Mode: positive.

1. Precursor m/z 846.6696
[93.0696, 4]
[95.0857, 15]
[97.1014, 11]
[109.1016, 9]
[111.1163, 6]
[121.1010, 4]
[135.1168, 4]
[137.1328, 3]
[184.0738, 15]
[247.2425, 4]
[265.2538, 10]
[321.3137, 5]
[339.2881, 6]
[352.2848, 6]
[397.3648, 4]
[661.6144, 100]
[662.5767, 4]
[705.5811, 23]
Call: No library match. No formula scored well. Low-mass fragments fit 109.1016 C8H13+, 97.1014 C7H13+, 95.0857 C7H11+. tR 22.3 min.

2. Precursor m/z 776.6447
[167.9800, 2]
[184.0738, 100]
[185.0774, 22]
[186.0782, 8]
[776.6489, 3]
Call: Probably PC O-36:1, C44H88NO7P, as [M+H]+. The selected precursor is its M+2 isotope peak. tR 23.2 min.

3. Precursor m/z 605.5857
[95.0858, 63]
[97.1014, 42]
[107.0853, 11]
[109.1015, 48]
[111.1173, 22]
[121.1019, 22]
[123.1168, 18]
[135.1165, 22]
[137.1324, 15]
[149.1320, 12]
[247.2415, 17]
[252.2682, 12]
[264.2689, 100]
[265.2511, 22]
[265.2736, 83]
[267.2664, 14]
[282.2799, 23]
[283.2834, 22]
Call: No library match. No formula scored well. Low-mass fragments fit 137.1324 C10H17+, 123.1168 C9H15+, 121.1019 C9H13+, 111.1173 C8H15+, 109.1015 C8H13+, 97.1014 C7H13+, 95.0858 C7H11+. tR 23.0 min.

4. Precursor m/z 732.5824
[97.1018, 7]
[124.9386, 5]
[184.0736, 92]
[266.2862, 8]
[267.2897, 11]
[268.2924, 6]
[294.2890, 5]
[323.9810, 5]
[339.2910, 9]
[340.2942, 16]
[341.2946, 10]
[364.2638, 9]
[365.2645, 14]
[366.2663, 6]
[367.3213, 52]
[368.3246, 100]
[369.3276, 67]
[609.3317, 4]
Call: Best ion formula, uncertain: C41H81NO7P+. The selected precursor is its M+2 isotope peak. tR 23.1 min.

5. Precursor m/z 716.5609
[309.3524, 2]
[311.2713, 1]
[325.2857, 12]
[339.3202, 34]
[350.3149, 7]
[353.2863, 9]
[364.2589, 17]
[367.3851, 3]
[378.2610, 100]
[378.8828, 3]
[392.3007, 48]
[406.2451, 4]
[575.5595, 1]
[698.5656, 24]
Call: The ion is C40H79NO7P+. A better scan would help confirm this. tR 22.7 min.

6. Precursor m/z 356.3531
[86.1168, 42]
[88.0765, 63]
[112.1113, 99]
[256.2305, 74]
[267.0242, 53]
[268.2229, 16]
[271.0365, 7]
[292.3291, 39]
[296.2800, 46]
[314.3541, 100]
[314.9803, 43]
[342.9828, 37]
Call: The ion is C22H46NO2+. A better scan would help confirm this. Some main peaks are unassigned, so the spectrum may be mixed. tR 22.9 min.

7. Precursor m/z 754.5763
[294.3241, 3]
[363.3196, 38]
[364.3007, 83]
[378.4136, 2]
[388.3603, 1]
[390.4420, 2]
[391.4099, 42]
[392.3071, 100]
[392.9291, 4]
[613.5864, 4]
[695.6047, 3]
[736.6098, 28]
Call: The ion is C43H81NO7P+. Class: Glycerophospholipids. A better scan would help confirm this. tR 22.7 min.
Assigned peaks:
364.3007 C26H38N+
392.3071 C28H40O+•

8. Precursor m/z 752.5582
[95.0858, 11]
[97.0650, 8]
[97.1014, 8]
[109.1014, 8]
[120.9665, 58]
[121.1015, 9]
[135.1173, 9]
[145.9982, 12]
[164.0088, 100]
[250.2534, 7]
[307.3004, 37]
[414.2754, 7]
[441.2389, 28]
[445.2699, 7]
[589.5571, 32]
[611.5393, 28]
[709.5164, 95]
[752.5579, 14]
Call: Ion C41H80NNaO7P+, likely [M+Na]+ of C41H80NO7P; structure open. Class: Glycerophospholipids. A better scan would help confirm this. tR 23.2 min.
Assigned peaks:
95.0858 C7H11+
97.0650 C6H9O+
97.1014 C7H13+
109.1014 C8H13+
121.1015 C9H13+
135.1173 C10H15+
145.9982 C2H6NNaO3P+
164.0088 C2H8NNaO4P+
250.2534 C17H32N+
307.3004 C21H39O+
414.2754 C20H42NNaO4P+
441.2389 C21H39NaO6P+
445.2699 C21H43NaO6P+
589.5571 C39H73O3+
611.5393 C39H72NaO3+
709.5164 C39H75NaO7P+ loss of C2H5N
752.5579 precursor

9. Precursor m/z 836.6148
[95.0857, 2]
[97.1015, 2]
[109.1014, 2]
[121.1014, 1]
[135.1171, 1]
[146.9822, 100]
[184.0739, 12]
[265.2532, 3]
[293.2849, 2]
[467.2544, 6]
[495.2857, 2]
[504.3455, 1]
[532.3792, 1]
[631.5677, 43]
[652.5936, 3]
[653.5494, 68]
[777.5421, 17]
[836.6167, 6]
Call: Ion C46H88NNaO8P+, likely [M+Na]+ of C46H88NO8P; structure open. Class: Glycerophospholipids. A better scan would help confirm this. tR 22.3 min.
Assigned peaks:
146.9822 C2H5NaO4P+
467.2544 C23H41NaO6P+
631.5677 C41H75O4+
777.5421 C43H79NaO8P+ loss of C3H9N
836.6167 precursor

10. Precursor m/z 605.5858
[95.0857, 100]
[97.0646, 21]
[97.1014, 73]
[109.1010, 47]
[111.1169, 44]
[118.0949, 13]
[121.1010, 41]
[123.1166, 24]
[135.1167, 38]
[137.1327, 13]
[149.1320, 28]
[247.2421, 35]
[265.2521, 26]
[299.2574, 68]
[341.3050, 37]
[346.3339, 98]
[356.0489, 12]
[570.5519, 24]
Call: Reads as inorganic or metal-containing ion. A better scan would help confirm this. tR 22.8 min.

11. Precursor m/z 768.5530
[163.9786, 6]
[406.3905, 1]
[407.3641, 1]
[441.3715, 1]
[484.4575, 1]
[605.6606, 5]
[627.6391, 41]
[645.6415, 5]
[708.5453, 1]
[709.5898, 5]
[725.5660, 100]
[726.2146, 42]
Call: The ion is C41H80NNaO8P+. A better scan would help confirm this. Some main peaks are unassigned, so the spectrum may be mixed. tR 22.4 min.

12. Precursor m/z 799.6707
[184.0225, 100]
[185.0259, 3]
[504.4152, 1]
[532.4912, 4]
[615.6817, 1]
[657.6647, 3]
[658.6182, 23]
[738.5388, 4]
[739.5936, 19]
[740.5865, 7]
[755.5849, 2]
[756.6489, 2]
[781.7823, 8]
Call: Best ion formula, uncertain: C46H92N2O6P+. A better scan would help confirm this. tR 22.9 min.

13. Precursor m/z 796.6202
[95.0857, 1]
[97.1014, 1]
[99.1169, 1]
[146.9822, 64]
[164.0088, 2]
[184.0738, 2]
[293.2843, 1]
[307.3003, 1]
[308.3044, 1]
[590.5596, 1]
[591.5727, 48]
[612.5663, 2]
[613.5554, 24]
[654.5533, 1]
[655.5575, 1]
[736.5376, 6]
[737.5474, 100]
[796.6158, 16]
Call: Best ion formula, uncertain: C44H88NNaO7P+. Class: Glycerophospholipids. tR 23.0 min.
Assigned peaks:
146.9822 C2H5NaO4P+
591.5727 C39H75O3+
737.5474 C41H79NaO7P+ loss of C3H9N
796.6158 precursor

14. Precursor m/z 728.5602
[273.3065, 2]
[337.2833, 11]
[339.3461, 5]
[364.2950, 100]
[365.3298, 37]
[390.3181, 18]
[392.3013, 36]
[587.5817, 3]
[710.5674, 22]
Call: The ion is C41H79NO7P+. A better scan would help confirm this. tR 22.4 min.

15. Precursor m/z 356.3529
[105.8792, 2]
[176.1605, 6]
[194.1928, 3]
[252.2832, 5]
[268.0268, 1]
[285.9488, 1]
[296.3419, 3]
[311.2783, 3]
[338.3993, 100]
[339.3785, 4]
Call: Best ion formula, uncertain: C22H46NO2+. Some main peaks are unassigned, so the spectrum may be mixed. tR 23.1 min.

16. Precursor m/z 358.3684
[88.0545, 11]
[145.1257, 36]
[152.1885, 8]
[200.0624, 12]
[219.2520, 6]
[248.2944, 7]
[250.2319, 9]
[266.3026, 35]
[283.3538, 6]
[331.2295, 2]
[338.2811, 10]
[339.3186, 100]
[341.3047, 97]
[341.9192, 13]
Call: Best ion formula, uncertain: C22H48NO2+. tR 23.1 min.

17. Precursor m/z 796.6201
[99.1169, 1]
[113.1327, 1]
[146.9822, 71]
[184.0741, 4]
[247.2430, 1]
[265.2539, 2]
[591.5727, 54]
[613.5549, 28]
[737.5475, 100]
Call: Best ion formula, uncertain: C44H88NNaO7P+. Class: Glycerophospholipids. tR 23.2 min.
Assigned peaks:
146.9822 C2H5NaO4P+
591.5727 C39H75O3+
613.5549 C39H74NaO3+
737.5475 C41H79NaO7P+ loss of C3H9N

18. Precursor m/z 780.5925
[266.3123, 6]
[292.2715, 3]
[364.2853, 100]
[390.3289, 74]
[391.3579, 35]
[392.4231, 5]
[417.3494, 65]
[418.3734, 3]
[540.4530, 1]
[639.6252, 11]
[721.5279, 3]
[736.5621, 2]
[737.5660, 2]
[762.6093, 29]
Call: Best ion formula, uncertain: C45H83NO7P+. Class: Glycerophospholipids. A better scan would help confirm this. tR 22.7 min.
Assigned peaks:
364.2853 C22H38NO3+
391.3579 C26H47O2+
417.3494 C24H50O3P+

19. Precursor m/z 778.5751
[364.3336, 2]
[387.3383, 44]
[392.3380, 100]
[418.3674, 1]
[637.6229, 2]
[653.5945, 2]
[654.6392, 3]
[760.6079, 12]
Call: The ion is C45H81NO7P+. A better scan would help confirm this. tR 22.2 min.

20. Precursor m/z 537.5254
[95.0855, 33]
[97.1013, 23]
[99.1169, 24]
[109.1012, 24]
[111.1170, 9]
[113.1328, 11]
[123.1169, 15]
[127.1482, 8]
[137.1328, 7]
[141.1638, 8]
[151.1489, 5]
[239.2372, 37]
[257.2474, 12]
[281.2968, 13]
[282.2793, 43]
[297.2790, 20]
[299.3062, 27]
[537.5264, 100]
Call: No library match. No formula scored well. Low-mass fragments fit 151.1489 C11H19+, 141.1638 C10H21+, 137.1328 C10H17+, 127.1482 C9H19+, 123.1169 C9H15+, 113.1328 C8H17+, 111.1170 C8H15+, 109.1012 C8H13+, 99.1169 C7H15+, 97.1013 C7H13+, 95.0855 C7H11+. tR 22.7 min.

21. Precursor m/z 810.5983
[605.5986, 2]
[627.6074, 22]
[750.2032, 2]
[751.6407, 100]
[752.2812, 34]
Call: Best ion formula, uncertain: C44H86NNaO8P+. A better scan would help confirm this. Some main peaks are unassigned, so the spectrum may be mixed. tR 22.3 min.

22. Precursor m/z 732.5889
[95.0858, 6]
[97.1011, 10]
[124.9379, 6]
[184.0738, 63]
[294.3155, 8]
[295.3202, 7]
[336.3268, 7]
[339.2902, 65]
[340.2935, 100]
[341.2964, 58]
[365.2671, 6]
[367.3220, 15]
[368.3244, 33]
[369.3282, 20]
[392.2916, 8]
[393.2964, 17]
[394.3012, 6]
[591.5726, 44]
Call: Best ion formula, uncertain: C41H83NO7P+. tR 23.3 min.

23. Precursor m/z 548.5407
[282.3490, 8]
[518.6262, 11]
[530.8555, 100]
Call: The ion is C36H70NO2+. A better scan would help confirm this. Some main peaks are unassigned, so the spectrum may be mixed. tR 22.6 min.

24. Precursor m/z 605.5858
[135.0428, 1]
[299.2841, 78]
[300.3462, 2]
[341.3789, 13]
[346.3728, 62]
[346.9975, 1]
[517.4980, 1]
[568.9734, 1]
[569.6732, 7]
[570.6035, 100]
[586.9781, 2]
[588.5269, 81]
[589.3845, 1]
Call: Reads as inorganic or metal-containing ion. A better scan would help confirm this. tR 22.8 min.

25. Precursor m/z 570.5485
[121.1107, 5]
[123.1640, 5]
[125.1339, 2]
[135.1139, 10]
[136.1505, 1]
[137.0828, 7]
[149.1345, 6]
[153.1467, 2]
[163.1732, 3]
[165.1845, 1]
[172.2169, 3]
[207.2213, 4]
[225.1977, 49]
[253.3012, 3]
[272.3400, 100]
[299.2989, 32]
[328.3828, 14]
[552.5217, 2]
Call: Best ion formula, uncertain: C35H72NO4+. A better scan would help confirm this. Some main peaks are unassigned, so the spectrum may be mixed. tR 22.8 min.

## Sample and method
Organism or sample type: Homo sapiens
Acquired on: LTQ Orbitrap Velos
Strain: HEK293T
Time: 48 h
Material: cells
Treatment: empty vector control (PLVX)
Study: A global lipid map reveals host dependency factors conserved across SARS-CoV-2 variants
